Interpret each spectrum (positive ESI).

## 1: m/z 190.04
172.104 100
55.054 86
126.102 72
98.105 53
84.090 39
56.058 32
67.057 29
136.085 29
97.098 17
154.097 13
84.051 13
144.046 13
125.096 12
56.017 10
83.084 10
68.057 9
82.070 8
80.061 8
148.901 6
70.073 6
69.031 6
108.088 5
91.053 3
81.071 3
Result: Reads as inorganic or metal-containing ion. A better scan would help confirm this. It comes off at 7.4 min.

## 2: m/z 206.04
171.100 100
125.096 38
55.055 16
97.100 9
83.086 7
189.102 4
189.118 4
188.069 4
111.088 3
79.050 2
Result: Reads as inorganic or metal-containing ion. A better scan would help confirm this. It comes off at 7.4 min.

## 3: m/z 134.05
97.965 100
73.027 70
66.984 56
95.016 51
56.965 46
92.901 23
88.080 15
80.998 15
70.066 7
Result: Reads as inorganic or metal-containing ion. A better scan would help confirm this. It comes off at 7.4 min.

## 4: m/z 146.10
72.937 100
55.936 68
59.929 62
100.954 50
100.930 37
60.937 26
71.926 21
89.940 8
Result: Reads as inorganic or metal-containing ion. It comes off at 7.4 min.

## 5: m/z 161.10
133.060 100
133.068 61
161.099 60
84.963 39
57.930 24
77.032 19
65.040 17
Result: Reads as inorganic or metal-containing ion. A better scan would help confirm this. It comes off at 7.4 min.

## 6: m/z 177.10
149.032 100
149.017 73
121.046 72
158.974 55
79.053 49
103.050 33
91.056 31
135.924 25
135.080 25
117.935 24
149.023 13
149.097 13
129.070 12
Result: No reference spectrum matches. No formula scored well. It comes off at 7.4 min.

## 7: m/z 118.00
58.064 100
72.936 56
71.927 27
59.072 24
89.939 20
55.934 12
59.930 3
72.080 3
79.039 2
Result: Reads as inorganic or metal-containing ion. It comes off at 7.5 min.

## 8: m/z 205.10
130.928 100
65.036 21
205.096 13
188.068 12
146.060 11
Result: Reads as inorganic or metal-containing ion. A better scan would help confirm this. It comes off at 7.5 min.

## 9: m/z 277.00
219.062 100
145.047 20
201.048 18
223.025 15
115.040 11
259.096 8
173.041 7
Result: Reads as inorganic or metal-containing ion. A better scan would help confirm this. It comes off at 7.5 min.

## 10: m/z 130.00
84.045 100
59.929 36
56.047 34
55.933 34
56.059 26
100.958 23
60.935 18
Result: Reads as inorganic or metal-containing ion. It comes off at 7.5 min.

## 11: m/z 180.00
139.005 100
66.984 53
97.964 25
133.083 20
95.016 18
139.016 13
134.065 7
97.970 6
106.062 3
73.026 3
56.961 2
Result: Likely calcium adduct ion: CaC6H8N2S+. It comes off at 7.5 min.

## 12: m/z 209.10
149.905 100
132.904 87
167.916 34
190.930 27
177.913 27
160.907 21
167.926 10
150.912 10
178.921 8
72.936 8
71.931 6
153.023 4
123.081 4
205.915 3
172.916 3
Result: Reads as inorganic or metal-containing ion. It comes off at 7.5 min.

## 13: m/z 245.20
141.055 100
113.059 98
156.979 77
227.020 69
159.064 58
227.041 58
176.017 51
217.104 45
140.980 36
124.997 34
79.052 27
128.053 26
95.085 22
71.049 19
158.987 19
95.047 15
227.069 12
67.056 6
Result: Reads as inorganic or metal-containing ion. A better scan would help confirm this. It comes off at 7.5 min.

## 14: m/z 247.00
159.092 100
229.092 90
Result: Reads as inorganic or metal-containing ion. A better scan would help confirm this. It comes off at 7.5 min.

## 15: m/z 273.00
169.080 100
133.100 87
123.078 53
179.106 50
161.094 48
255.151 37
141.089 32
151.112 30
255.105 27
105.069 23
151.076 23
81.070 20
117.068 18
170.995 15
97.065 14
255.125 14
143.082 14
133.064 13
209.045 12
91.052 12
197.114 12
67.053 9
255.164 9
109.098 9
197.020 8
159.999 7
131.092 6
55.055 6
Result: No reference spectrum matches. No formula scored well. It comes off at 7.5 min.

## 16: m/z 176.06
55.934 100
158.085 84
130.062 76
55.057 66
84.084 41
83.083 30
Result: Reads as inorganic or metal-containing ion. A better scan would help confirm this. It comes off at 7.5 min.

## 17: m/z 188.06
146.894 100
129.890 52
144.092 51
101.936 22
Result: Reads as inorganic or metal-containing ion. A better scan would help confirm this. It comes off at 7.5 min.

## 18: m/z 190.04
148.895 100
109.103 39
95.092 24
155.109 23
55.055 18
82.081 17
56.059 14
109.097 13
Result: Reads as inorganic or metal-containing ion. A better scan would help confirm this. It comes off at 7.5 min.

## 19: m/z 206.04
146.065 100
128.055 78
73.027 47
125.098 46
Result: Reads as inorganic or metal-containing ion. A better scan would help confirm this. It comes off at 7.5 min.

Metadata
Species: Mus musculus
Mass spectrometer: ABI Sciex 5600 TripleTOF
Preparation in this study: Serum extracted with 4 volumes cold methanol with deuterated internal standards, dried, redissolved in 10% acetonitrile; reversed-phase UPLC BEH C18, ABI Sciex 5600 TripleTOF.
Genotype: wild type
Treatment: none (chow diet)
Material: serum
Sample: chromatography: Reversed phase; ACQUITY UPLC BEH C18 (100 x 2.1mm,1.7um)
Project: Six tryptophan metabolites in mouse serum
